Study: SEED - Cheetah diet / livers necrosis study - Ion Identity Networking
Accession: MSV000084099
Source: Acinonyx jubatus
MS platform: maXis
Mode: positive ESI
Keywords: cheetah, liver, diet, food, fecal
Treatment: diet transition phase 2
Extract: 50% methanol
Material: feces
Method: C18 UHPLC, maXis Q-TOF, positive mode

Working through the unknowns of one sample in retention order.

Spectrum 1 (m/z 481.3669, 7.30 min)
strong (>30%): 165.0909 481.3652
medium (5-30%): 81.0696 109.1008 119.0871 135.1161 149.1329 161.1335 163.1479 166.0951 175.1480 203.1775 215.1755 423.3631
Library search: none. Ranked ion formulas (unconfirmed): C32H49O3+, score 0.39. Small ions: 163.1479 C12H19+, 149.1329 C11H17+, 109.1008 C8H13+, 81.0696 C6H9+.

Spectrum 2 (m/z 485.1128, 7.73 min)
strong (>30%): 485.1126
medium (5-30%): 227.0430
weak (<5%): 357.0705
Likely siloxane background ion. This scan alone may not settle the call. Estimated probability 0.93.

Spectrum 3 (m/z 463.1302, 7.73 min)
strong (>30%): 207.0314 223.0637 225.0437 281.0505 299.0619
medium (5-30%): 149.0462 224.0656 226.0444 227.0388 267.0023 282.0530 300.0601 301.0613 355.0688
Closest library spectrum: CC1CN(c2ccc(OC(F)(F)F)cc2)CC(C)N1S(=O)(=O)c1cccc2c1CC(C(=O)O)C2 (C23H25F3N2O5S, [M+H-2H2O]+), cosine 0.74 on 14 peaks; too weak to name it. No formula scored well. Small ions: 149.0462 C6H5N4O+.

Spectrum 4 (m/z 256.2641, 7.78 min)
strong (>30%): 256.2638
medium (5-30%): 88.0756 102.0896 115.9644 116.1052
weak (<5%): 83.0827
Likely formula C16H33NO ([M+H]+, ion C16H34NO+).

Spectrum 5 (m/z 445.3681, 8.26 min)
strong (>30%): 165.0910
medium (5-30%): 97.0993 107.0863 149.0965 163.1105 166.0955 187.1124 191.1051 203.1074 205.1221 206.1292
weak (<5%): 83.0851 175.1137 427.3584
Likely formula C29H48O3 ([M+H]+, ion C29H49O3+). Likely class: Prenol lipids. Estimated probability 0.70.
Annotated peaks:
- 427.3584: C29H47O2+ (loss of H2O)
- 205.1221: C13H17O2+
- 203.1074: C13H15O2+
- 187.1124: C13H15O+
- 165.0910: C10H13O2+
- 149.0965: C10H13O+
- 107.0863: C8H11+
- 83.0851: C6H11+
Ranked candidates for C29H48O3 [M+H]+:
- 9% Cc1c(C)c2c(c(C)c1O)CC(=O)C(C)(CCCC(C)CCCC(C)CCCC(C)C)O2
- 7% Cc1c(C)c2c(c(C)c1O)CCC(C)(CCCC(C)CCCC(C)CCCC1(C)CO1)O2 (in silico)
- 3% Cc1c(C)c2c(c(C)c1O)CCC(C)(CCCC(C)CCCC(C)CCC1OC1(C)C)O2 (in silico)
- 81% other

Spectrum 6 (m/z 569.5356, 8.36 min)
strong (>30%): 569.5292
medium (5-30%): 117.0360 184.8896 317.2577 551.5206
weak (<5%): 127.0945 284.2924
Likely inorganic or metal-containing ion. This scan alone may not settle the call. Estimated probability 0.52.

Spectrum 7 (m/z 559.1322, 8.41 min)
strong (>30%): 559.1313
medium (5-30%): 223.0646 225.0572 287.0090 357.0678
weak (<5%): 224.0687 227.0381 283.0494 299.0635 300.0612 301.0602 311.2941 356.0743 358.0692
Likely siloxane background ion. This scan alone may not settle the call. Estimated probability 0.93.

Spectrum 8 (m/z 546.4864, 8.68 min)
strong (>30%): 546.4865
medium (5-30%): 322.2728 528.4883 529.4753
Ion formula probably C35H64NO3+. This scan alone may not settle the call.

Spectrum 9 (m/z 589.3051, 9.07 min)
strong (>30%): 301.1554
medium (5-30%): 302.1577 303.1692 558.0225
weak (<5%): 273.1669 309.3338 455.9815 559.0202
Likely formula C33H40N4O6 ([M+H]+, ion C33H41N4O6+). Estimated probability 0.75.
Annotated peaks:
- 301.1554: C17H21N2O3+
Ranked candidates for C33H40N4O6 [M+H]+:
- 25% CCC1=C(C)C(=Cc2[nH]c(Cc3[nH]c(C=C4NC(=O)C(CC)=C4C)c(C)c3CCC(=O)O)c(CCC(=O)O)c2C)NC1=O
- 20% CCC1=C(C)C(=Cc2[nH]c(Cc3[nH]c(C=C4NC(=O)C(C)=C4CC)c(C)c3CCC(=O)O)c(CCC(=O)O)c2C)NC1=O
- 6% CCC1=C(C)C(=O)N=C1Cc1[nH]c(Cc2[nH]c(CC3=NC(=O)C(C)=C3CC)c(C)c2CCC(=O)O)c(CCC(=O)O)c1C
- 4% CCC1=C(C)C(=O)NC1=Cc1[nH]c(Cc2[nH]c(CC3=NC(=O)C(C)=C3CC)c(CCC(=O)O)c2C)c(C)c1CCC(=O)O
- 45% other

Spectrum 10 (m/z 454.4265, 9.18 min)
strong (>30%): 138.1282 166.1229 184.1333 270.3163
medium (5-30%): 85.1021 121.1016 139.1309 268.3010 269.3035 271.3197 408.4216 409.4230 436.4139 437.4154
Tentatively 10-(octadecylamino)-10-oxodecanoic acid, CCCCCCCCCCCCCCCCCCNC(=O)CCCCCCCCC(=O)O or a related isomer (C28H55NO3, [M+H]+). Likely class: Fatty Acyls. Estimated probability 0.69.
Annotated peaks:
- 436.4139: C28H54NO2+ (loss of H2O)
- 408.4216: C27H54NO+ (loss of CH2O2)
- 270.3163: C18H40N+
- 268.3010: C18H38N+
- 184.1333: C10H18NO2+
- 166.1229: C10H16NO+
- 138.1282: C9H16N+
- 121.1016: C9H13+
- 85.1021: C6H13+
Ranked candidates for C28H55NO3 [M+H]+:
- 69% 10-(octadecylamino)-10-oxodecanoic acid, CCCCCCCCCCCCCCCCCCNC(=O)CCCCCCCCC(=O)O
- 31% other

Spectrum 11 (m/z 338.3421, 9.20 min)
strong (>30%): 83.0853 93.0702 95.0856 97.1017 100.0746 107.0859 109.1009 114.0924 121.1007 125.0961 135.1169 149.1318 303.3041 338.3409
Likely formula C22H43NO ([M+H]+, ion C22H44NO+). Estimated probability 0.96.
Annotated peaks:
- 338.3409: C22H44NO+ (precursor)
- 303.3041: C22H39+ (loss of H2O + NH3)
- 149.1318: C11H17+
- 135.1169: C10H15+
- 125.0961: C8H13O+
- 121.1007: C9H13+
- 114.0924: C6H12NO+
- 109.1009: C8H13+
- 107.0859: C8H11+
- 97.1017: C7H13+
- 95.0856: C7H11+
- 93.0702: C7H9+
- 83.0853: C6H11+

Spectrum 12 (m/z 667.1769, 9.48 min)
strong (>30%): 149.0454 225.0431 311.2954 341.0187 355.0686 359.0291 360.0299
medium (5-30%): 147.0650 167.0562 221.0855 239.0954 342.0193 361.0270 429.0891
Likely siloxane background ion. Estimated probability 0.95.

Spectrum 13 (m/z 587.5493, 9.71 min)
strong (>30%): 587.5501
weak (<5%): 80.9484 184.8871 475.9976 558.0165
Ion formula C36H72N2NaO2+; adduct and structure open. This ion alone may not settle the call.

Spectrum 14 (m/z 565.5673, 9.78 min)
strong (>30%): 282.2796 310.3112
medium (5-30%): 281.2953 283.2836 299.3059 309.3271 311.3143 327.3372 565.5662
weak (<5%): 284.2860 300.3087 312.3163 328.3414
Likely N-[2-(hexadecanoylamino)ethyl]octadecanamide, CCCCCCCCCCCCCCCCCC(=O)NCCNC(=O)CCCCCCCCCCCCCCC or a close isomer (C36H72N2O2, [M+H]+). Likely class: Fatty Acyls. Estimated probability 0.73.
Annotated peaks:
- 565.5662: C36H73N2O2+ (precursor)
- 327.3372: C20H43N2O+
- 310.3112: C20H40NO+
- 309.3271: C20H41N2+
- 299.3059: C18H39N2O+
- 282.2796: C18H36NO+
- 281.2953: C18H37N2+
Ranked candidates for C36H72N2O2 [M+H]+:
- 73% N-[2-(hexadecanoylamino)ethyl]octadecanamide, CCCCCCCCCCCCCCCCCC(=O)NCCNC(=O)CCCCCCCCCCCCCCC
- 27% other

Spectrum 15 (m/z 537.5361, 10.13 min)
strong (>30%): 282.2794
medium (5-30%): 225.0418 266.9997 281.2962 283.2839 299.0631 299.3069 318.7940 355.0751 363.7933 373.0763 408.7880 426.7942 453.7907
Tentatively N-[2-(hexadecanoylamino)ethyl]hexadecanamide, CCCCCCCCCCCCCCCC(=O)NCCNC(=O)CCCCCCCCCCCCCCC or a related isomer (C34H68N2O2, [M+H]+). Likely class: Fatty Acyls. Estimated probability 0.63.
Annotated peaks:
- 299.3069: C18H39N2O+
- 282.2794: C18H36NO+
- 281.2962: C18H37N2+
Ranked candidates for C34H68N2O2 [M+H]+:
- 63% N-[2-(hexadecanoylamino)ethyl]hexadecanamide, CCCCCCCCCCCCCCCC(=O)NCCNC(=O)CCCCCCCCCCCCCCC
- 37% other

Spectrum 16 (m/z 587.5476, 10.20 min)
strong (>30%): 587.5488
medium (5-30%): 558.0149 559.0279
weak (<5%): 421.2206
Ion formula C36H72N2NaO2+; adduct and structure open. This ion alone may not settle the call.

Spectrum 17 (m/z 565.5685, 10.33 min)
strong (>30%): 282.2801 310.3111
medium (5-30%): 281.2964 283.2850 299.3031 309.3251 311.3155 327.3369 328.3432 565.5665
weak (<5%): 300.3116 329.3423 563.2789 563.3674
Likely N-[2-(hexadecanoylamino)ethyl]octadecanamide, CCCCCCCCCCCCCCCCCC(=O)NCCNC(=O)CCCCCCCCCCCCCCC or a close isomer (C36H72N2O2, [M+H]+). Estimated probability 0.73.
Annotated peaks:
- 565.5665: C36H73N2O2+ (precursor)
- 327.3369: C20H43N2O+
- 310.3111: C20H40NO+
- 282.2801: C18H36NO+
- 281.2964: C18H37N2+
Ranked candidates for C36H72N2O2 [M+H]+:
- 73% N-[2-(hexadecanoylamino)ethyl]octadecanamide, CCCCCCCCCCCCCCCCCC(=O)NCCNC(=O)CCCCCCCCCCCCCCC
- 27% other

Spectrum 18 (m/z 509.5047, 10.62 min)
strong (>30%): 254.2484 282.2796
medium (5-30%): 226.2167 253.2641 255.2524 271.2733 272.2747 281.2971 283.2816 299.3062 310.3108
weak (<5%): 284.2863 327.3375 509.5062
Tentatively N-[2-(tetradecanoylamino)ethyl]hexadecanamide, CCCCCCCCCCCCCCCC(=O)NCCNC(=O)CCCCCCCCCCCCC or a related isomer (C32H64N2O2, [M+H]+). Likely class: Fatty Acyls. Estimated probability 0.50.
Annotated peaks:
- 509.5062: C32H65N2O2+ (precursor)
- 310.3108: C20H40NO+
- 299.3062: C18H39N2O+
- 282.2796: C18H36NO+
- 254.2484: C16H32NO+
- 253.2641: C16H33N2+
- 226.2167: C14H28NO+
Ranked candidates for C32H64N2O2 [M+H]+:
- 50% N-[2-(tetradecanoylamino)ethyl]hexadecanamide, CCCCCCCCCCCCCCCC(=O)NCCNC(=O)CCCCCCCCCCCCC
- 50% other

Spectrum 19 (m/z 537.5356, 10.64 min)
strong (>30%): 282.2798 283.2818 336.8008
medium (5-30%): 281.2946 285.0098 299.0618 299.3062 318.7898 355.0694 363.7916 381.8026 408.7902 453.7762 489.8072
Tentatively N-[2-(hexadecanoylamino)ethyl]hexadecanamide, CCCCCCCCCCCCCCCC(=O)NCCNC(=O)CCCCCCCCCCCCCCC or a related isomer (C34H68N2O2, [M+H]+). Some main peaks are unassigned, so the spectrum may be mixed.

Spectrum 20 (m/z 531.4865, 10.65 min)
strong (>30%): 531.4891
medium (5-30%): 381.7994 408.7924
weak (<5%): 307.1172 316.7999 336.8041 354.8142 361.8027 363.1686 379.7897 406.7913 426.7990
Ion formula C32H64N2NaO2+; adduct and structure open. This ion alone may not settle the call.

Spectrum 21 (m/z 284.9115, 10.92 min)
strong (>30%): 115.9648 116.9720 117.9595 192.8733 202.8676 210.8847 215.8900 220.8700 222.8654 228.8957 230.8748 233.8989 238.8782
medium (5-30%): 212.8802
Likely inorganic or metal-containing ion. Estimated probability 0.80.

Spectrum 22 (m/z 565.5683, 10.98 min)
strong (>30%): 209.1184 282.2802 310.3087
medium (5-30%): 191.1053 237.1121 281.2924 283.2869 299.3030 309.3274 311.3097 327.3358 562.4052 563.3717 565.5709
Likely N-[2-(hexadecanoylamino)ethyl]octadecanamide, CCCCCCCCCCCCCCCCCC(=O)NCCNC(=O)CCCCCCCCCCCCCCC or a close isomer (C36H72N2O2, [M+H]+).

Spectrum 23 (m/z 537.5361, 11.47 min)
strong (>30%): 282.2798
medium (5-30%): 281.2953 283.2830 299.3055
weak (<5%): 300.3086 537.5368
Tentatively N-[2-(hexadecanoylamino)ethyl]hexadecanamide, CCCCCCCCCCCCCCCC(=O)NCCNC(=O)CCCCCCCCCCCCCCC or a related isomer (C34H68N2O2, [M+H]+). Likely class: Fatty Acyls. Estimated probability 0.68.
Annotated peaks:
- 537.5368: C34H69N2O2+ (precursor)
- 299.3055: C18H39N2O+
- 282.2798: C18H36NO+
- 281.2953: C18H37N2+
Ranked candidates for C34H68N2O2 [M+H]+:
- 68% N-[2-(hexadecanoylamino)ethyl]hexadecanamide, CCCCCCCCCCCCCCCC(=O)NCCNC(=O)CCCCCCCCCCCCCCC
- 32% other

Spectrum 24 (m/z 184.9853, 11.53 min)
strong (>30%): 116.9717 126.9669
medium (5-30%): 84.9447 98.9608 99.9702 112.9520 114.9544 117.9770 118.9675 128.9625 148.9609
Likely inorganic or metal-containing ion. Estimated probability 0.80.

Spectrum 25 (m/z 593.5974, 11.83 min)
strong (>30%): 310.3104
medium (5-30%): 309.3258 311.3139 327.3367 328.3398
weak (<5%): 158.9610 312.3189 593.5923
Likely CCCCCCCCCCCCCCCCCC(=O)NCCNC(=O)CCCCCCCCCCCCCCCCC or a close isomer (C38H76N2O2, [M+H]+). Estimated probability 0.75.
Annotated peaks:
- 593.5923: C38H77N2O2+ (precursor)
- 327.3367: C20H43N2O+
- 310.3104: C20H40NO+
- 309.3258: C20H41N2+
Ranked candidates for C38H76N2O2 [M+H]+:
- 75% CCCCCCCCCCCCCCCCCC(=O)NCCNC(=O)CCCCCCCCCCCCCCCCC
- 25% other

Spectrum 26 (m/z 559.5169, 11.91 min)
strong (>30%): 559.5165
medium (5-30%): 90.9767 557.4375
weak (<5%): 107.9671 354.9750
Likely inorganic or metal-containing ion. Estimated probability 0.65.

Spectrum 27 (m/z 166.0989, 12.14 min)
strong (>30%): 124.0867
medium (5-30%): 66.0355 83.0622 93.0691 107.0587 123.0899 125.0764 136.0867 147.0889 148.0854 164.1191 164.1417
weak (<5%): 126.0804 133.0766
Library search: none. No formula scored well. Small ions: 136.0867 C7H10N3+, 124.0867 C6H10N3+.

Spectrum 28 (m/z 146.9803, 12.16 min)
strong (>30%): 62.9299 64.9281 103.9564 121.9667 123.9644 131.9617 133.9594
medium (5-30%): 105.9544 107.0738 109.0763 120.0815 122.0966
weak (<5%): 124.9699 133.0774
Likely inorganic or metal-containing ion. Estimated probability 0.80.

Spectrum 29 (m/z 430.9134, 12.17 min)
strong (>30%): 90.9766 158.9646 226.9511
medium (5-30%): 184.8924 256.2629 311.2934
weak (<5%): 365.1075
Probably not a sample metabolite as such: salt cluster ion, C6H6O12Na7+. Estimated probability 0.84.
